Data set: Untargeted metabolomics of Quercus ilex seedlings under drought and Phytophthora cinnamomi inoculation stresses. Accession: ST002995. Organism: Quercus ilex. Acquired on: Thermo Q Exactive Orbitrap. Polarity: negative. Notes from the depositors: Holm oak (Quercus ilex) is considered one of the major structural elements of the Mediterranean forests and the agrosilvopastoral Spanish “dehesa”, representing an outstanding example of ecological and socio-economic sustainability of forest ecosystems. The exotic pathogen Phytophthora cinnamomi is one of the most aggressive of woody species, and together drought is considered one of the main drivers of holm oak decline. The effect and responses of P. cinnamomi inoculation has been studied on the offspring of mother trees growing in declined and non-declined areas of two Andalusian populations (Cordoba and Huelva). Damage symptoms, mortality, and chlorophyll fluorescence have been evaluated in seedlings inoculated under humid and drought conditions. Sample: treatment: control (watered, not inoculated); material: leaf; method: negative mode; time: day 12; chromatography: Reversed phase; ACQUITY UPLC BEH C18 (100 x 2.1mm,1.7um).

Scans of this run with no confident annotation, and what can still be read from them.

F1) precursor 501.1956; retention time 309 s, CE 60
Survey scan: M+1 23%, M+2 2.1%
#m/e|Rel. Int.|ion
68.996|100|CH2NaO2-
112.986|47|C2H2NaO4-
C21H34NaO12-; most likely C20H34O10 as [M-H+HCOONa]-. No structure assigned. This ion alone may not settle the call.

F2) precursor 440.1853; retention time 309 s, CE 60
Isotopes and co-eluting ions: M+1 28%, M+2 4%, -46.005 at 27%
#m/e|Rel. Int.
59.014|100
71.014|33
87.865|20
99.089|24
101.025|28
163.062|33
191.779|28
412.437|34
Ion formula C18H31O12-; adduct and structure open. What was isolated is the M+1 isotope of that ion.

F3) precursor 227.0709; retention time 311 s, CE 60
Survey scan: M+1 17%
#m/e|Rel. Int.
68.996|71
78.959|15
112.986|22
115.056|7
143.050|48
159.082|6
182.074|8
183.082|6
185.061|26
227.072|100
Ion formula C14H11O3-; adduct and structure open.

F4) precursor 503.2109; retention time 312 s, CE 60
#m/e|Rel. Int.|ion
68.996|100|CH2NaO2-
112.986|48|C2H2NaO4-
227.072|2|
Ion formula probably C21H36NaO12-. This ion alone may not settle the call. The spectrum may be mixed.

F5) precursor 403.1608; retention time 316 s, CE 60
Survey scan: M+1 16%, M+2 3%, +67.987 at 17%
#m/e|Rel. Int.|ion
71.014|28|C3H3O2-
109.030|61|C6H5O2-
123.045|58|C7H7O2-
149.024|61|C8H5O3-
163.004|71|
177.019|34|C9H5O4-
205.014|44|
233.009|28|
329.066|34|
357.061|100|
Ion formula probably C18H27O10-.

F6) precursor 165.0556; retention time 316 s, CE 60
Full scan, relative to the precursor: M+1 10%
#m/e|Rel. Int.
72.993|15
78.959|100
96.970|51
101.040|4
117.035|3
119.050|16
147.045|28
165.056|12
Ion formula C9H9O3-; adduct and structure open. Some main peaks are unassigned, so the spectrum may be mixed.

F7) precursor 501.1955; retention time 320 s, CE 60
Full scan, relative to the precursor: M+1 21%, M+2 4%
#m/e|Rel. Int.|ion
68.996|100|CH2NaO2-
112.986|46|C2H2NaO4-
Ion formula C21H34NaO12-; adduct and structure open. This ion alone may not settle the call.

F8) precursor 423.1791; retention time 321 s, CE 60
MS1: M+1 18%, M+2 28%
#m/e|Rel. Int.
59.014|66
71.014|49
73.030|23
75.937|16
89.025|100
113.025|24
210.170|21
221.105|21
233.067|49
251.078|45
Small ions: 113.025 C5H5O3-, 89.025 C3H5O3-, 73.030 C3H5O2-, 71.014 C3H3O2-, 59.014 C2H3O2-. Often a marker: 113.025 (hexuronic acid or hexose fragment), 89.025 (lactate); isomers are possible. Tentative formulas, best first: C19H32ClO8- (68% of fragment height). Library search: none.

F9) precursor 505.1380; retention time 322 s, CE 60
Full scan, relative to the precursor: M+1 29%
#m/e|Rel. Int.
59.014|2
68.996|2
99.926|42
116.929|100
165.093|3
Ion formula probably C21H27O14-. What was isolated is the M+2 isotope of that ion.

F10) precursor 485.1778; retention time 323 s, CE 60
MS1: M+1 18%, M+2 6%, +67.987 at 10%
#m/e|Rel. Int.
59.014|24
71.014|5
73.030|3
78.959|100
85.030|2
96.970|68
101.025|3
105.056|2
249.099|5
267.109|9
Tentative formulas, best first: C19H34O12P- (100% of fragment height). The first would be C19H35O12P as [M-H]-. If C19H34O12P-: main product ions: 267.109 C10H19O8-, 249.099 C10H17O7-, 96.970 H2O4P-, 78.959 O3P-, 71.014 C3H3O2-, 59.014 C2H3O2-. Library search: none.

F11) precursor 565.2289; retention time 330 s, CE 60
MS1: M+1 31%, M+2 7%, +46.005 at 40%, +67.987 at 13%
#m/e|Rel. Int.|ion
59.014|54|C2H3O2-
68.996|100|
112.986|34|
123.009|21|
138.032|21|C7H6O3-•
341.068|28|
373.130|20|C20H21O7-
419.171|18|C22H27O8-
550.206|20|C27H34O12-•
565.232|33|C28H37O12- precursor
Ion formula C28H37O12-; adduct and structure open. Class: Lignan glycosides.

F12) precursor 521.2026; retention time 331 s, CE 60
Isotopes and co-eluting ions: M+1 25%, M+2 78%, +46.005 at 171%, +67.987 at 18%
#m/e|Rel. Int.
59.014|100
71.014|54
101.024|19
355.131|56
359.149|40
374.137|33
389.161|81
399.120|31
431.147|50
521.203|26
Ion formula probably C26H33O11-.

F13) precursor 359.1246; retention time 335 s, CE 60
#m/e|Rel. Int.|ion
59.014|15|C2H3O2-
87.045|18|C4H7O2-
92.051|10|C6H6N-
116.051|7|C8H6N-
153.093|36|C9H13O2-
160.041|100|C9H6NO2-
197.082|16|C10H13O4-
219.054|30|C11H9NO4-•
239.092|13|C12H15O5-
341.114|24|C18H17N2O5-
Ion formula probably C18H19N2O6-. The spectrum may be mixed.

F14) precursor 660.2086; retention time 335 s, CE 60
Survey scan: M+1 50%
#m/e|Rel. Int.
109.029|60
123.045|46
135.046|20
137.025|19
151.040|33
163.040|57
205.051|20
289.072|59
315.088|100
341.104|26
Tentative formulas, best first: C35H34NO12- (92% of fragment height). The first would be C35H35NO12 as [M-H]-. If C35H34NO12-: peaks explained: 341.104 C19H17O6-, 315.088 C17H15O6-, 289.072 C15H13O6-, 205.051 C11H9O4-, 163.040 C9H7O3-, 151.040 C8H7O3-, 137.025 C7H5O3-, 135.046 C8H7O2-, 123.045 C7H7O2-, 109.029 C6H5O2-. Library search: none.

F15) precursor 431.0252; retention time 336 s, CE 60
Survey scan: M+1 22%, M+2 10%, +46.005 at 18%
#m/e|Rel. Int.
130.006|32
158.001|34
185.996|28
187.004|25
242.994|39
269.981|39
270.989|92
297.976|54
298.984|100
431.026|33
Losses from the precursor: C5H8O4 to 298.984. Formula: undetermined. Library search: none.

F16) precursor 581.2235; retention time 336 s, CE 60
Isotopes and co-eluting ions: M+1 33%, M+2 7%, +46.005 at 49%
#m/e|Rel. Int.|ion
145.030|13|C9H5O2-
147.045|15|C9H7O2-
174.032|13|C10H6O3-•
175.040|67|C10H7O3-
176.048|22|C10H8O3-•
190.064|29|C11H10O3-•
191.072|22|C11H11O3-
205.087|22|C12H13O3-
208.074|21|C11H12O4-•
389.161|100|C21H25O7-
Tentatively Tortoside B (Manglieside E), COc1cc(C2OCC(Cc3cc(OC)c(OC4OC(CO)C(O)C(O)C4O)c(OC)c3)C2CO)cc(OC)c1O or a related isomer (C28H38O13, [M-H]-).

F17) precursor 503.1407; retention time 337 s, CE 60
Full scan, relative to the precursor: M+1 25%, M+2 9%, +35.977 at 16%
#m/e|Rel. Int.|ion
59.014|14|C2H3O2-
68.996|100|
73.030|12|C3H5O2-
85.066|25|C5H9O-
107.014|13|
112.986|48|
123.009|18|
125.024|33|C6H5O3-
169.014|43|C7H5O5-
373.078|12|C15H17O11-
C21H27O14-; most likely C21H28O14 as [M-H]-. No structure assigned. This scan alone may not settle the call.

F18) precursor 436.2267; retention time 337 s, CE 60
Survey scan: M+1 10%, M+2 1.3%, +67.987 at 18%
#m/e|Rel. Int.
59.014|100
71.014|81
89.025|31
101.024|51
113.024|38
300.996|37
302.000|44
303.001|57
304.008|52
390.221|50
Ion formula C20H35O10-; adduct and structure open. What was isolated is the M+1 isotope of that ion.

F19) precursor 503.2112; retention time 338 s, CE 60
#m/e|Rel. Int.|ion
59.014|8|C2H3O2-
68.996|100|CH2NaO2-
85.066|15|C5H9O-
107.014|8|
112.986|50|C2H2NaO4-
123.009|10|
125.025|18|C6H5O3-
151.004|8|
169.014|25|C7H5O5-
373.078|8|
Ion formula probably C21H36NaO12-. This ion alone may not settle the call. The spectrum may be mixed.

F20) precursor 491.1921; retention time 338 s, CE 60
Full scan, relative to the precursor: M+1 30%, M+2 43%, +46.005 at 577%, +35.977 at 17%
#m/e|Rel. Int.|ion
59.014|53|C2H3O2-
71.014|23|C3H3O2-
78.959|26|
89.024|20|C3H5O3-
96.969|18|
109.030|18|C6H5O2-
341.140|19|C20H21O5-
344.127|18|C19H20O6-•
359.150|100|C20H23O6-
491.191|13|C25H31O10- precursor
Tentatively Schizandriside, COc1cc(C2c3cc(O)c(OC)cc3CC(CO)C2COC2OCC(O)C(O)C2O)ccc1O or a related isomer (C25H32O10, [M-H]-). Class: Lignan glycosides.
Structure candidates for C25H32O10 [M-H]-, most likely first: 0.33 Schizandriside, COc1cc(C2c3cc(O)c(OC)cc3CC(CO)C2COC2OCC(O)C(O)C2O)ccc1O; 0.05 COc1cc(C2c3cc(O)c(OC)cc3CC(COC3OCC(O)C(O)C3O)C2CO)ccc1O; 0.04 Isolariciresinol 9'-O-arabinofuranoside, COc1cc(C2c3cc(O)c(OC)cc3CC(CO)C2COC2OC(CO)C(O)C2O)ccc1O; 0.04 COc1ccc(C2Cc3cc(OC)c(O)cc3C(CO)C2COC2OCC(O)C(O)C2O)cc1O; 0.54 none of these

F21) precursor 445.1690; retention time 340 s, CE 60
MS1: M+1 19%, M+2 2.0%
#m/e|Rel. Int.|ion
68.996|100|CH2NaO2-
78.959|3|
112.986|43|C2H2NaO4-
Ion formula probably C18H30NaO11-. This ion alone may not settle the call.

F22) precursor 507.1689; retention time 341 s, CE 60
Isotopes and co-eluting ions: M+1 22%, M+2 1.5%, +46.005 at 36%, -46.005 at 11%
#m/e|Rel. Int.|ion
68.996|100|CH2NaO2-
78.959|4|
96.970|3|
112.986|43|C2H2NaO4-
227.072|3|
Ion formula probably C19H32NaO14-. This ion alone may not settle the call.

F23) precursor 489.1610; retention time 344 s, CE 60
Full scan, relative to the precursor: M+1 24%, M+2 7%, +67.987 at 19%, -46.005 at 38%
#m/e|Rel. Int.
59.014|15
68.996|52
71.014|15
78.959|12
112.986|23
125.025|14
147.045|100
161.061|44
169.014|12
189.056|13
Small ions: 125.025 C6H5O3-, 71.014 C3H3O2-, 59.014 C2H3O2-. Formula: undetermined. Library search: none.

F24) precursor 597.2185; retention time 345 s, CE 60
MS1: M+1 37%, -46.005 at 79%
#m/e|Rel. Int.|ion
59.014|100|C2H3O2-
109.030|40|C6H5O2-
117.035|29|C8H5O-
123.046|36|C7H7O2-
145.030|46|C9H5O2-
151.040|47|C8H7O3-
161.025|45|C9H5O3-
183.944|30|
189.020|83|
341.067|88|
Ion formula probably C28H37O14-. This scan alone may not settle the call.

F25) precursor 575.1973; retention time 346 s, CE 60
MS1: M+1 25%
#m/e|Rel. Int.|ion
59.014|13|C2H3O2-
68.996|9|
99.045|13|C5H7O2-
110.976|14|
121.030|8|C7H5O2-
137.024|9|C7H5O3-
193.124|14|C12H17O2-
237.114|13|C13H17O4-
263.093|12|C14H15O5-
281.103|100|C14H17O6-
Ion formula probably C25H35O15-.

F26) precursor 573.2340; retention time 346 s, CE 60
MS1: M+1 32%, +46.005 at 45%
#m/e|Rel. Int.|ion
93.035|19|C6H5O-
121.030|71|C7H5O2-
122.038|24|C7H6O2-•
149.025|99|C8H5O3-
150.032|100|C8H6O3-•
165.056|92|C9H9O3-
166.064|48|C9H10O3-•
181.087|25|C10H13O3-
195.066|29|C10H11O4-
343.120|32|C19H19O6-
[M-H]- of C30H38O11; best candidate, uncertain: COc1cc(C(O)C(CO)Oc2ccc(C(O)C(CO)Oc3ccc(CCCO)cc3OC)cc2OC)ccc1O. Class: Dibenzylbutane lignans.
Structure candidates for C30H38O11 [M-H]-, most likely first: 0.59 COc1cc(C(O)C(CO)Oc2ccc(C(O)C(CO)Oc3ccc(CCCO)cc3OC)cc2OC)ccc1O; 0.41 none of these

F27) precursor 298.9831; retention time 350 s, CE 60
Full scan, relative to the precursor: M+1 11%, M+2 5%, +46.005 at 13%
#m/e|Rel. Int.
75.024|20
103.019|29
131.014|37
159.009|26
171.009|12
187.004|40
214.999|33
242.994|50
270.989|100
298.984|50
C14H3O8-; most likely C14H4O8 as [M-H]-. No structure assigned.

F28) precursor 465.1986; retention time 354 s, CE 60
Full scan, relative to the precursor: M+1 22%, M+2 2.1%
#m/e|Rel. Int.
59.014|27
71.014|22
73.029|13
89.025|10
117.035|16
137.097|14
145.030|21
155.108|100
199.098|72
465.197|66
Tentative formulas, best first: C21H29N4O8- (83% of fragment height); C20H33O12- (80% of fragment height). If C21H29N4O8-: fragment formulas: 199.098 C10H15O4-, 155.108 C9H15O2-, 145.030 C9H5O2-, 137.097 C9H13O-, 117.035 C8H5O-, 89.025 C3H5O3-, 73.029 C3H5O2-, 71.014 C3H3O2-, 59.014 C2H3O2-. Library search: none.

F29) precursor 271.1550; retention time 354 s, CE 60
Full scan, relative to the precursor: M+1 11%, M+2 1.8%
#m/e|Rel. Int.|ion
65.003|39|C4HO-
75.049|26|
78.959|52|
87.012|25|
119.051|100|C8H7O-
154.063|25|C8H10O3-•
173.848|31|
Ion formula probably C14H23O5-.

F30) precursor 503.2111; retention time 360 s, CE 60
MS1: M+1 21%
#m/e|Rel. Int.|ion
68.996|100|CH2NaO2-
112.986|44|C2H2NaO4-
147.045|4|C9H7O2-
Ion formula probably C21H36NaO12-. This ion alone may not settle the call.
